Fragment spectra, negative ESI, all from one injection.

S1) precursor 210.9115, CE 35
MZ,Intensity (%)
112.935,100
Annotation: Likely inorganic or metal-containing ion. Retention time: 15.3 min.

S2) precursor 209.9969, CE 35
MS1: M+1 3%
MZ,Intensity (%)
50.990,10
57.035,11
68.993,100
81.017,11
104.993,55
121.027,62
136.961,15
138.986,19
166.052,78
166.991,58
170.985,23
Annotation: Mass differences fit HNCO to 166.991. Retention time: 16.4 min.

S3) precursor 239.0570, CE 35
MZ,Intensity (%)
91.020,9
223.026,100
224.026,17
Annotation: Formula candidates: C12H7N4O2-, score 0.36; C12H15OS2-, score 0.09. Retention time: 16.7 min.

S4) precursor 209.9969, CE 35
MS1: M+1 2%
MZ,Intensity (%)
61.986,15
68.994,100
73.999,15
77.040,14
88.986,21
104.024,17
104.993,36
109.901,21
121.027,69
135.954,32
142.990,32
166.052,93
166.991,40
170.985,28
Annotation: Mass differences fit HNCO to 166.991. Retention time: 18.0 min.

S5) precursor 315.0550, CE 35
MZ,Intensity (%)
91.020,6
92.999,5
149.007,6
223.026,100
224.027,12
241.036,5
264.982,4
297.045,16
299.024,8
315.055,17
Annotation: Formula candidates: C14H11N4O3S-, score 0.51. The first would be C14H12N4O3S as [M-H]-. If C14H11N4O3S-: main product ions: 299.024 C13H7N4O3S-, 297.045 C14H9N4O2S-, 149.007 C8H5OS-. Mass differences fit H2O to 297.045. Retention time: 18.4 min.

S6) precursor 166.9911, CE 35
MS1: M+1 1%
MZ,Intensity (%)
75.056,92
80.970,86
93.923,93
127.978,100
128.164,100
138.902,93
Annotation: Likely inorganic or metal-containing ion. Retention time: 21.0 min.

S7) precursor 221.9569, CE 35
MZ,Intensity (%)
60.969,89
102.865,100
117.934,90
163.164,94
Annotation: Likely inorganic or metal-containing ion. Retention time: 21.2 min.

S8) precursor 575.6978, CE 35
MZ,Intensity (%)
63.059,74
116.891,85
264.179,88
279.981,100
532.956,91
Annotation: Likely inorganic or metal-containing ion. Retention time: 21.3 min.

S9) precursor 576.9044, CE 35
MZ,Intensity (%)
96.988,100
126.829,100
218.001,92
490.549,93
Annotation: Likely inorganic or metal-containing ion. Retention time: 21.4 min.

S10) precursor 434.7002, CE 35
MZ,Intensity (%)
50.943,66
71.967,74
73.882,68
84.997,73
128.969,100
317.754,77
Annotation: Likely inorganic or metal-containing ion. Retention time: 21.4 min.

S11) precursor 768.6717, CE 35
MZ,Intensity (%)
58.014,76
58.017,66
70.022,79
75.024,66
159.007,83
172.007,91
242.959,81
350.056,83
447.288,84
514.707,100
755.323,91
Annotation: Best ion formula, uncertain: C46H90NO7-. Some main peaks are unassigned, so the spectrum may be mixed. Retention time: 21.6 min.

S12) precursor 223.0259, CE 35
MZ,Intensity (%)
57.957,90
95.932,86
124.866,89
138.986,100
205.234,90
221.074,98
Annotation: Likely inorganic or metal-containing ion. Retention time: 21.8 min.

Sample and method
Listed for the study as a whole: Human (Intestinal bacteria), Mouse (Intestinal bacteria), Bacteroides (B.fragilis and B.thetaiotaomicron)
MS platform: Thermo Q-Exactive HF
Treatment: 13C-labelled inulin tracer
Method: HILIC-HRMS
Time: 24 h
Material: microbial cells
Data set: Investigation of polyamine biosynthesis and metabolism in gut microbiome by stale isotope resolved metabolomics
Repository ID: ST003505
